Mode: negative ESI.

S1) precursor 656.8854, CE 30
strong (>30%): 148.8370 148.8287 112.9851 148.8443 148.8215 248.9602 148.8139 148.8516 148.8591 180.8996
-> Likely inorganic or metal-containing ion. Retention time: 0.0 min.

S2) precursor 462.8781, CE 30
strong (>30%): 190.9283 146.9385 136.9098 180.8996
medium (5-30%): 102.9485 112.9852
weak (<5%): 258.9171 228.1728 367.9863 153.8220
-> Likely inorganic or metal-containing ion. Retention time: 0.0 min.

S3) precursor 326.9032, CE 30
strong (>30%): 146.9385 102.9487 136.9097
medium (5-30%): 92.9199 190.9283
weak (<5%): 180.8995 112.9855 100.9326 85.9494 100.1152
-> Likely inorganic or metal-containing ion. Retention time: 0.1 min.

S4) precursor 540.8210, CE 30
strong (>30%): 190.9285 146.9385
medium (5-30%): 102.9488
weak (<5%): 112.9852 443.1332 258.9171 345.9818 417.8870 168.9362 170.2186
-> Likely inorganic or metal-containing ion. This scan alone may not settle the call. Retention time: 0.1 min.

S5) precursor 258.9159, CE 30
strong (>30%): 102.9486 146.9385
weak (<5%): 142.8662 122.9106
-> Likely inorganic or metal-containing ion. Retention time: 0.1 min.

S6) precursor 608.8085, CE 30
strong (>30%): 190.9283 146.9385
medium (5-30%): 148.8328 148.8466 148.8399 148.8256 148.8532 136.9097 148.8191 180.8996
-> Likely inorganic or metal-containing ion. Retention time: 0.1 min.

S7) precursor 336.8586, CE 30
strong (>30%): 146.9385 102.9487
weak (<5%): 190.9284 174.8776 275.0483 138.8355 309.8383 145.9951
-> Likely inorganic or metal-containing ion. Retention time: 0.1 min.

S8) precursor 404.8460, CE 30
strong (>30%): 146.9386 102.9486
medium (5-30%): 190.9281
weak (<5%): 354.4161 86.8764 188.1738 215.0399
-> Likely inorganic or metal-containing ion. Retention time: 0.1 min.

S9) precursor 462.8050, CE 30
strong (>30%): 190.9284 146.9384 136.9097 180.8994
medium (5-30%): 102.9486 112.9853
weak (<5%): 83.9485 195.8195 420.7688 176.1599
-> Likely inorganic or metal-containing ion. The spectrum may be mixed. Retention time: 0.1 min.

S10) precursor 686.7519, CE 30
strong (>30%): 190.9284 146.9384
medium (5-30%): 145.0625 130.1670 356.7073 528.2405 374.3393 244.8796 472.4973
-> Likely inorganic or metal-containing ion. This scan alone may not settle the call. Retention time: 0.1 min.

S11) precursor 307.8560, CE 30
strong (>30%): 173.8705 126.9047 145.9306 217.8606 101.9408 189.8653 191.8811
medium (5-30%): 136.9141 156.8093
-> Likely inorganic or metal-containing ion. Retention time: 0.1 min.

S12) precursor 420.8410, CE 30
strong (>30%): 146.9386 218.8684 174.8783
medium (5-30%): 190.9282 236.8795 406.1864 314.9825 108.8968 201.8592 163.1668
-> Likely inorganic or metal-containing ion. Retention time: 0.1 min.

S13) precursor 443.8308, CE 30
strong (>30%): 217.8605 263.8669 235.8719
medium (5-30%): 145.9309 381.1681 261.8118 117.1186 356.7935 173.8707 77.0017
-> Likely inorganic or metal-containing ion. Retention time: 0.1 min.

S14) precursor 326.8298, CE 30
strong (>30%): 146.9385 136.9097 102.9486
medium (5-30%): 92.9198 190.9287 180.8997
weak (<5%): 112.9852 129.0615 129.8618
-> Likely inorganic or metal-containing ion. The spectrum may be mixed. Retention time: 0.1 min.

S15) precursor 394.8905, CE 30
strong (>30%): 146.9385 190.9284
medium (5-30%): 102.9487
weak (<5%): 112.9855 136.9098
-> Likely inorganic or metal-containing ion. Retention time: 0.1 min.

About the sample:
Source: Helicoverpa armigera
MS platform: Thermo Fusion Tribrid Orbitrap
Study design: Helicoverpa armigera larvae were fed an artificial diet with or without a recombinant Capsicum annuum protease inhibitor (rCanPI-7). Whole larvae were sampled at early, mid and late response times for lipidomics to study metabolic and lipid adaptation to dietary protease inhibitor stress.
Medium: artificial diet
Treatment: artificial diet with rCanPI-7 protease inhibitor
Material: whole larvae
Method: negative mode
Time: early response (0.5-6 h)
Study: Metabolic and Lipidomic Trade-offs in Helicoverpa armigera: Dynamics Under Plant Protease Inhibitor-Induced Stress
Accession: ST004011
